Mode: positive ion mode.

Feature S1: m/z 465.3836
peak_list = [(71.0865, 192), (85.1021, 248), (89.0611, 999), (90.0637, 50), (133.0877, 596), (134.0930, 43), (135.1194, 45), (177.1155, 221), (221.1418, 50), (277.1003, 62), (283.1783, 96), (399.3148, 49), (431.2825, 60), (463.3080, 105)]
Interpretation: Tentatively CCCCCCCCCCCCCOCCOCCOCCOCCOCCOCCO or a related isomer (C25H52O7, [M+H]+). Likely class: Organooxygen compounds. RT = 433 s.
Annotated peaks: m/z 71.0865 C5H11+; m/z 85.1021 C6H13+; m/z 283.1783 C12H27O7+ (loss of C13H26); m/z 399.3148 C23H43O5+ (loss of C2H10O2)
Chance of each structure for C25H52O7 [M+H]+: CCCCCCCCCCCCCOCCOCCOCCOCCOCCOCCO (0.42); CC(C)CCCCCCCCCCOCCOCCOCCOCCOCCOCCO (0.05); something else (0.53)

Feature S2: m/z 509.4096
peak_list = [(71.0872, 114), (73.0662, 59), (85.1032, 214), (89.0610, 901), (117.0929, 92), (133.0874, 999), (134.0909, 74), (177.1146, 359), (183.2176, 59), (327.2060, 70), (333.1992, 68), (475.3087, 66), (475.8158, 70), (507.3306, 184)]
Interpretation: Ion C27H57O8+, likely [M+H]+ of C27H56O8; structure open. Likely class: Organooxygen compounds. This scan alone may not settle the call. RT = 433 s.
Annotated peaks: m/z 71.0872 C5H11+; m/z 73.0662 C4H9O+; m/z 85.1032 C6H13+; m/z 117.0929 C6H13O2+
Chance of each structure for C27H56O8 [M+H]+: CCCCCCCCCCCCCOCCOCCOCCOCCOCCOCCOCCO (0.14); CCCCCCCCCCCC(C)OCCOCCOCCOCCOCCOCCOCCO (in silico) (0.06); CC(C)CCCCCCCCCCOCCOCCOCCOCCOCCOCCOCCO (0.03); something else (0.77)

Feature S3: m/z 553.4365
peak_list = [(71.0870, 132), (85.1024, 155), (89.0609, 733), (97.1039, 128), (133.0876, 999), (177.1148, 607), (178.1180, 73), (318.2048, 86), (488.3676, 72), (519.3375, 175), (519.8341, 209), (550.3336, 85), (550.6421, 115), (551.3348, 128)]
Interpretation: Ion C29H61O9+, likely [M+H]+ of C29H60O9; structure open. Likely class: Organooxygen compounds. This scan alone may not settle the call. RT = 435 s.
Annotated peaks: m/z 71.0870 C5H11+; m/z 85.1024 C6H13+; m/z 89.0609 C4H9O2+; m/z 133.0876 C6H13O3+
Chance of each structure for C29H60O9 [M+H]+: CCCCCCCCCCCCCOCCOCCOCCOCCOCCOCCOCCOCCO (0.32); CC(C)CCCCCCCCCCOCCOCCOCCOCCOCCOCCOCCOCCO (0.04); something else (0.64)

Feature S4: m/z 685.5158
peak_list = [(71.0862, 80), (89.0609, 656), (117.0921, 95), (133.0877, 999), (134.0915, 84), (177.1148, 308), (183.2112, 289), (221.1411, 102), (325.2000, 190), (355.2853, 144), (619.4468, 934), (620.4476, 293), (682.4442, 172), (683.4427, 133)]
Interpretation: Tentative composition C35H73O12+. RT = 437 s.
Annotated peaks: m/z 71.0862 C5H11+; m/z 89.0609 C4H9O2+; m/z 117.0921 C6H13O2+; m/z 133.0877 C6H13O3+; m/z 183.2112 C13H27+; m/z 221.1411 C10H21O5+; m/z 325.2000 C18H29O5+; m/z 355.2853 C21H39O4+; m/z 619.4468 C33H63O10+ (loss of C2H10O2)
Chance of each structure for C35H72O12 [M+H]+: CCCCCCCCCCCCCOCCOCCOCCOCCOCCOCCOCCOCCOCCOCCOCCO (0.38); CC(C)CCCCCCCCCCOCCOCCOCCOCCOCCOCCOCCOCCOCCOCCOCCO (0.03); something else (0.59)

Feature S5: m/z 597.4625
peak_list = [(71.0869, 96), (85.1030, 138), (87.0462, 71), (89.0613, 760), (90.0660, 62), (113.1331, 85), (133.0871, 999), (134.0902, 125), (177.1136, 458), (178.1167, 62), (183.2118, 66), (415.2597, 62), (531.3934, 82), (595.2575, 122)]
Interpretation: Ion C31H65O10+, likely [M+H]+ of C31H64O10; structure open. Likely class: Organooxygen compounds. This scan alone may not settle the call. RT = 437 s.
Annotated peaks: m/z 71.0869 C5H11+; m/z 85.1030 C6H13+; m/z 89.0613 C4H9O2+; m/z 113.1331 C8H17+; m/z 133.0871 C6H13O3+; m/z 177.1136 C8H17O4+; m/z 183.2118 C13H27+; m/z 531.3934 C29H55O8+ (loss of C2H10O2)
Chance of each structure for C31H64O10 [M+H]+: CCCCCCCCCCCCCOCCOCCOCCOCCOCCOCCOCCOCCOCCO (0.23); CC(C)CCCCCCCCCCOCCOCCOCCOCCOCCOCCOCCOCCOCCO (0.03); something else (0.74)

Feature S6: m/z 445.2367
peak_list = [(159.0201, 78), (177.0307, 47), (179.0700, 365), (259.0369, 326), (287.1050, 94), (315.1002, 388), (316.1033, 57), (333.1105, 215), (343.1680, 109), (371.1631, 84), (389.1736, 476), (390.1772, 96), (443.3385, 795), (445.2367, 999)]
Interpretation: Ion C20H39NaO7P+, likely [M+Na]+ of C20H39O7P; structure open. This scan alone may not settle the call. RT = 439 s.
Annotated peaks: m/z 259.0369 C8H13NaO6P+ (loss of C12H26O); m/z 287.1050 C11H21NaO5P+ (loss of C9H18O2); m/z 315.1002 C12H21NaO6P+ (loss of C8H18O); m/z 333.1105 C12H23NaO7P+ (loss of C8H16); m/z 371.1631 C16H29NaO6P+ (loss of C4H10O); m/z 389.1736 C16H31NaO7P+ (loss of C4H8); m/z 445.2367 C20H39NaO7P+ precursor
Chance of each structure for C20H39O7P [M+Na]+: dibutyl 2-dibutoxyphosphorylbutanedioate, CCCCOC(=O)CC(C(=O)OCCCC)P(=O)(OCCCC)OCCCC (0.43); CC(C)COC(=O)CC(C(=O)OCC(C)C)P(=O)(OCC(C)C)OCC(C)C (in silico) (0.05); something else (0.52)

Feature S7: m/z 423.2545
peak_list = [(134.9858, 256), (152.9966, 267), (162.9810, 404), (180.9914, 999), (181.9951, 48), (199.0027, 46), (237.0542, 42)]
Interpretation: Tentatively dibutyl 2-dibutoxyphosphorylbutanedioate, CCCCOC(=O)CC(C(=O)OCCCC)P(=O)(OCCCC)OCCCC (C20H39O7P, [M+H]+). Likely class: Organic phosphonic acids and derivatives. RT = 441 s.
Annotated peaks: m/z 134.9858 C3H4O4P+; m/z 152.9966 C3H6O5P+; m/z 162.9810 C4H4O5P+; m/z 180.9914 C4H6O6P+; m/z 237.0542 C8H14O6P+ (loss of C12H26O)
Chance of each structure for C20H39O7P [M+H]+: dibutyl 2-dibutoxyphosphorylbutanedioate, CCCCOC(=O)CC(C(=O)OCCCC)P(=O)(OCCCC)OCCCC (0.64); something else (0.36)

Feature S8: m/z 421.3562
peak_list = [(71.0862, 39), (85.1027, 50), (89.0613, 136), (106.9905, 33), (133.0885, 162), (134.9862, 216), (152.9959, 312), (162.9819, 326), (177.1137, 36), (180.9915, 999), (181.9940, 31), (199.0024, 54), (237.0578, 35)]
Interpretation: Tentative composition C23H49O6+. Some main peaks are unassigned, so the spectrum may be mixed. RT = 443 s

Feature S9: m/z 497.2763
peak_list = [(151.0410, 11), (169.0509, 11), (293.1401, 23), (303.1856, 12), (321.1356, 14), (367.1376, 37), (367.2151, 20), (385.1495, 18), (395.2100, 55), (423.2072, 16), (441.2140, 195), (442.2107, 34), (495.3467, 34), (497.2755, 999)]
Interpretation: Ion C28H43NaO4P+, likely [M+Na]+ of C28H43O4P; structure open. Likely class: Organic phosphoric acids and derivatives. This ion alone may not settle the call. RT = 454 s.
Annotated peaks: m/z 423.2072 C24H33NaO3P+ (loss of C4H10O); m/z 441.2140 C24H35NaO4P+ (loss of C4H8); m/z 497.2755 C28H43NaO4P+ precursor

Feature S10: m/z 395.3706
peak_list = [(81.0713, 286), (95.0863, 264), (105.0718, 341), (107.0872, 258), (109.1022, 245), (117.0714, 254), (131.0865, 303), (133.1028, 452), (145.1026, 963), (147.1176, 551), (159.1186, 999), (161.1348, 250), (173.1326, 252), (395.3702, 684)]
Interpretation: Ion C29H47+, likely [M+H-2H2O]+ of C29H50O2; structure open. Likely class: Steroids and steroid derivatives. RT = 456 s.
Annotated peaks: m/z 81.0713 C6H9+; m/z 95.0863 C7H11+; m/z 105.0718 C8H9+; m/z 107.0872 C8H11+; m/z 109.1022 C8H13+; m/z 117.0714 C9H9+; m/z 131.0865 C10H11+; m/z 133.1028 C10H13+; m/z 145.1026 C11H13+; m/z 147.1176 C11H15+; m/z 159.1186 C12H15+; m/z 173.1326 C13H17+; m/z 395.3702 C29H47+ precursor

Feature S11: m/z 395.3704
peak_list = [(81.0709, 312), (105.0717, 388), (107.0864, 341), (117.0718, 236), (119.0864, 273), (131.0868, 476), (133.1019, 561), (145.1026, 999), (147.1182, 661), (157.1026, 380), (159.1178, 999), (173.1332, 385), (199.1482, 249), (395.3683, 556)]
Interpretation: Tentative composition C29H47+. Likely class: Steroids and steroid derivatives. RT = 464 s.
Annotated peaks: m/z 81.0709 C6H9+; m/z 105.0717 C8H9+; m/z 107.0864 C8H11+; m/z 117.0718 C9H9+; m/z 119.0864 C9H11+; m/z 131.0868 C10H11+; m/z 133.1019 C10H13+; m/z 145.1026 C11H13+; m/z 147.1182 C11H15+; m/z 157.1026 C12H13+; m/z 159.1178 C12H15+; m/z 173.1332 C13H17+; m/z 199.1482 C15H19+ (loss of C14H28); m/z 395.3683 C29H47+ precursor
Chance of each structure: Ikshusterol, CCC(CCC(C)C1CCC2C3C(O)C=C4CC(O)CCC4(C)C3CCC12C)C(C)C as [M+H-2H2O]+ (0.19); Stigmast-4-ene-3,6-diol, CCC(CCC(C)C1CCC2C3CC(O)C4=CC(O)CCC4(C)C3CCC12C)C(C)C as [M+H-2H2O]+ (0.04); CCC(CCC(C)C1CCC2C3C=CC4=CC=CCC4(C)C3CCC12C)C(C)C as [M+H]+ (0.04); something else (0.73)

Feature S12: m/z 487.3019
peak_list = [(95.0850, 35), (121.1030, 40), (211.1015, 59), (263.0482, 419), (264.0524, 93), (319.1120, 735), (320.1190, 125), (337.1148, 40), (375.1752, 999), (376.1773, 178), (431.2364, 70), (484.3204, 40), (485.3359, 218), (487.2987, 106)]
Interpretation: Tentatively CC(C)(C)c1cc2c(c(C(C)(C)C)c1)OP(=O)(O)Oc1c(cc(C(C)(C)C)cc1C(C)(C)C)C2 (C29H43O4P, [M+H]+). RT = 465 s.
Annotated peaks: m/z 121.1030 C9H13+; m/z 319.1120 C17H20O4P+ (loss of C12H24); m/z 375.1752 C21H28O4P+ (loss of C8H16); m/z 431.2364 C25H36O4P+ (loss of C4H8); m/z 487.2987 C29H44O4P+ precursor
Chance of each structure for C29H43O4P [M+H]+: CC(C)(C)c1cc2c(c(C(C)(C)C)c1)OP(=O)(O)Oc1c(cc(C(C)(C)C)cc1C(C)(C)C)C2 (0.57); something else (0.43)

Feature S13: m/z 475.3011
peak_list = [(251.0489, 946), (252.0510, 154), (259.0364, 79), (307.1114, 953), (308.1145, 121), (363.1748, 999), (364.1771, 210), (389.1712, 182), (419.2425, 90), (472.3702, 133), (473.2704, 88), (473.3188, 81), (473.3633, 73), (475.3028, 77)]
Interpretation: Ion C28H44O4P+, likely [M+H]+ of C28H43O4P; structure open. Likely class: Organic phosphoric acids and derivatives. RT = 472 s.
Annotated peaks: m/z 307.1114 C16H20O4P+ (loss of C12H24); m/z 363.1748 C20H28O4P+ (loss of C8H16); m/z 475.3028 C28H44O4P+ precursor
Chance of each structure for C28H43O4P [M+H]+: bis(2,4-ditert-butylphenyl) hydrogen phosphate, CC(C)(C)c1ccc(OP(=O)(O)Oc2ccc(C(C)(C)C)cc2C(C)(C)C)c(C(C)(C)C)c1 (0.30); bis(2,6-ditert-butylphenyl) hydrogen phosphate, CC(C)(C)c1cccc(C(C)(C)C)c1OP(=O)(O)Oc1c(C(C)(C)C)cccc1C(C)(C)C (0.07); CC(C)(C)CC(C)(C)c1ccc(OP(=O)(O)Oc2ccc(C(C)(C)CC(C)(C)C)cc2)cc1 (0.04); bis(3,5-ditert-butylphenyl) hydrogen phosphate, CC(C)(C)c1cc(OP(=O)(O)Oc2cc(C(C)(C)C)cc(C(C)(C)C)c2)cc(C(C)(C)C)c1 (0.03); something else (0.56)

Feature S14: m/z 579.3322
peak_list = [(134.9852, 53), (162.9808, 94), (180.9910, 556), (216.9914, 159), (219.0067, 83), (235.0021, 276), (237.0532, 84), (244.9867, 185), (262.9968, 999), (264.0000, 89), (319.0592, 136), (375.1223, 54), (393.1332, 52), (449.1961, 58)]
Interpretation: Tentative composition C28H52O10P+. This scan alone may not settle the call. RT = 484 s

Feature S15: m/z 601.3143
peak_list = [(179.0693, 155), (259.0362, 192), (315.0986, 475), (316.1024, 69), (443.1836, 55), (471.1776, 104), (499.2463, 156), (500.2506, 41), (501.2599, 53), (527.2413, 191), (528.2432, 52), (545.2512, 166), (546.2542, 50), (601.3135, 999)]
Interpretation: Ion C28H51NaO10P+, likely [M+Na]+ of C28H51O10P; structure open. This scan alone may not settle the call. RT = 485 s.
Annotated peaks: m/z 443.1836 C19H33NaO8P+ (loss of C9H18O2); m/z 471.1776 C20H33NaO9P+ (loss of C8H18O); m/z 527.2413 C24H41NaO9P+ (loss of C4H10O); m/z 545.2512 C24H43NaO10P+ (loss of C4H8); m/z 601.3135 C28H51NaO10P+ precursor

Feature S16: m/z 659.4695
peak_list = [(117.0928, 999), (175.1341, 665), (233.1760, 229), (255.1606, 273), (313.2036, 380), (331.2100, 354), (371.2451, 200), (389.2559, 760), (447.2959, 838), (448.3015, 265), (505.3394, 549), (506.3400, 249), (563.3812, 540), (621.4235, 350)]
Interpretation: By mass alone: 117.0928 C6H13O2+. RT = 521 s

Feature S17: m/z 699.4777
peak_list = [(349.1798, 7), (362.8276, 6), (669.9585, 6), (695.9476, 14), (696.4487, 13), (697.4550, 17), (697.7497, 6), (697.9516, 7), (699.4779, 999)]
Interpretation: Tentative composition C40H68NaO8+. This scan alone may not settle the call. RT = 528 s

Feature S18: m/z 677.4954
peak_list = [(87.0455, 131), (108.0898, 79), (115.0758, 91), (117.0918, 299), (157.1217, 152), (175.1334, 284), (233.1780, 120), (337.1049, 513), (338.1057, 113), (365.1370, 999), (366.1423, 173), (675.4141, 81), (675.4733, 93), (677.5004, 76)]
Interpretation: Tentative composition C40H69O8+. This ion alone may not settle the call. RT = 530 s

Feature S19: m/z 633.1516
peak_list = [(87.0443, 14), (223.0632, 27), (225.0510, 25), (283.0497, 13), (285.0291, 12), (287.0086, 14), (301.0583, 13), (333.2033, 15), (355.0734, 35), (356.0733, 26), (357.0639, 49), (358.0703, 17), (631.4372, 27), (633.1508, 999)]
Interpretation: Reads as siloxane background ion. This scan alone may not settle the call. RT = 534 s

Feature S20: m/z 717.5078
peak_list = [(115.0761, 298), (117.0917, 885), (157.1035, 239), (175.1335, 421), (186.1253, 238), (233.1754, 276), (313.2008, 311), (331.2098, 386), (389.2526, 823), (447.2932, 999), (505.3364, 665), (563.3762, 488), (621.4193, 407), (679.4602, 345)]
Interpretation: Ranked ion formulas (unconfirmed): C46H69O6+, score 0.25. RT = 546 s

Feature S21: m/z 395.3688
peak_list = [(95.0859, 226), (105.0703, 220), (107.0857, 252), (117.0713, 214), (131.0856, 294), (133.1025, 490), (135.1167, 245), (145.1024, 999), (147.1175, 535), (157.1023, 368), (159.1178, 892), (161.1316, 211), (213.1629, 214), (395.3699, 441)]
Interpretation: Ion C29H47+, likely [M+H-2H2O]+ of C29H50O2; structure open. Likely class: Steroids and steroid derivatives. RT = 547 s.
Annotated peaks: m/z 95.0859 C7H11+; m/z 105.0703 C8H9+; m/z 107.0857 C8H11+; m/z 117.0713 C9H9+; m/z 131.0856 C10H11+; m/z 133.1025 C10H13+; m/z 135.1167 C10H15+; m/z 145.1024 C11H13+; m/z 147.1175 C11H15+; m/z 157.1023 C12H13+; m/z 159.1178 C12H15+; m/z 161.1316 C12H17+; m/z 213.1629 C16H21+ (loss of C13H26); m/z 395.3699 C29H47+ precursor

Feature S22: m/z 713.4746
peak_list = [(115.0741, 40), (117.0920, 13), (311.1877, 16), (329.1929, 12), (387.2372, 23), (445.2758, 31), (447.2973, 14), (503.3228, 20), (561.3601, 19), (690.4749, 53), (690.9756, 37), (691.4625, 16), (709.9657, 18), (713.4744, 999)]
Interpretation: No confident match or formula. RT = 552 s

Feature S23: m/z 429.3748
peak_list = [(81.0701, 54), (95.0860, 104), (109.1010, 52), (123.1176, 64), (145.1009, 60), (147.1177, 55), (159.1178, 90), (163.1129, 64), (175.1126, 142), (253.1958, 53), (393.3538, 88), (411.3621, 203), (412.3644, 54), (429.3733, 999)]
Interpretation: Tentatively CCC(CCC(C)C1CCC2C3C(=O)C=C4CC(O)CCC4(C)C3CCC12C)C(C)C or a related isomer (C29H48O2, [M+H]+). Likely class: Steroids and steroid derivatives. RT = 556 s.
Annotated peaks: m/z 81.0701 C6H9+; m/z 95.0860 C7H11+; m/z 109.1010 C8H13+; m/z 123.1176 C9H15+; m/z 145.1009 C11H13+; m/z 147.1177 C11H15+; m/z 159.1178 C12H15+; m/z 163.1129 C11H15O+; m/z 175.1126 C12H15O+; m/z 393.3538 C29H45+ (loss of 2 H2O); m/z 411.3621 C29H47O+ (loss of H2O); m/z 429.3733 C29H49O2+ precursor
Chance of each structure for C29H48O2 [M+H]+: CCC(CCC(C)C1CCC2C3C(=O)C=C4CC(O)CCC4(C)C3CCC12C)C(C)C (0.24); 6alpha-hydroxystigmast-4-en-3-one, CCC(CCC(C)C1CCC2C3CC(O)C4=CC(=O)CCC4(C)C3CCC12C)C(C)C (0.10); CCC(CCC(C)C1CCC2C3C(C=O)=C4CC(O)CCC4(C)C3CCC12C)C(C)C (0.05); something else (0.61)

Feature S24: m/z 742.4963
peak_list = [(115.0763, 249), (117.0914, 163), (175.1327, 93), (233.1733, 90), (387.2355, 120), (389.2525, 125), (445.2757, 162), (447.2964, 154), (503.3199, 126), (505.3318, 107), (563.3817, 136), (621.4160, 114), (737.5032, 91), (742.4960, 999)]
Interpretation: Ranked ion formulas (unconfirmed): C40H72NO9S+, score 0.11. RT = 562 s

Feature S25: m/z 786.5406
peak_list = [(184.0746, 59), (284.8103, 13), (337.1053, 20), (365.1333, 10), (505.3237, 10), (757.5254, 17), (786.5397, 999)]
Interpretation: Tentative composition C44H78NNaO7P+. This ion alone may not settle the call. RT = 564 s

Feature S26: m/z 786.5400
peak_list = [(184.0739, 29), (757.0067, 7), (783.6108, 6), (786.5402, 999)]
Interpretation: Tentative composition C44H78NNaO7P+. This ion alone may not settle the call. RT = 565 s

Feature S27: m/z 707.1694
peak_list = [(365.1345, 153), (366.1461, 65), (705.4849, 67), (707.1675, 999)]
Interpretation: Reads as siloxane background ion. This scan alone may not settle the call. RT = 567 s

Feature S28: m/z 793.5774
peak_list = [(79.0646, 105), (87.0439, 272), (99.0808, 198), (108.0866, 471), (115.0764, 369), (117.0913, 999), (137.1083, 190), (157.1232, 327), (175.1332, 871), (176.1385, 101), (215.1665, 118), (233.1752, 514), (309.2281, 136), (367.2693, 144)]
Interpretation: Tentative composition C44H83NaO8P+. This ion alone may not settle the call. RT = 580 s.
Annotated peaks: m/z 87.0439 C4H7O2+; m/z 99.0808 C6H11O+; m/z 115.0764 C6H11O2+; m/z 117.0913 C6H13O2+; m/z 157.1232 C9H17O2+; m/z 175.1332 C9H19O3+; m/z 215.1665 C12H23O3+; m/z 233.1752 C12H25O4+

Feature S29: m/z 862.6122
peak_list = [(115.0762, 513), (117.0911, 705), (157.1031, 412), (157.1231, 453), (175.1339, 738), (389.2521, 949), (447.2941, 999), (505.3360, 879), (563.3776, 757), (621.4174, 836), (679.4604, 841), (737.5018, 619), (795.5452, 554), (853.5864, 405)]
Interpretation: No annotation. RT = 608 s

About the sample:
Organism or sample type: Homo sapiens
Acquired on: maXis
Clinical group: pregnant
Method: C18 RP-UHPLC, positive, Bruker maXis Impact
Material: rectal swab
Treatment: after probiotic supplement
Study: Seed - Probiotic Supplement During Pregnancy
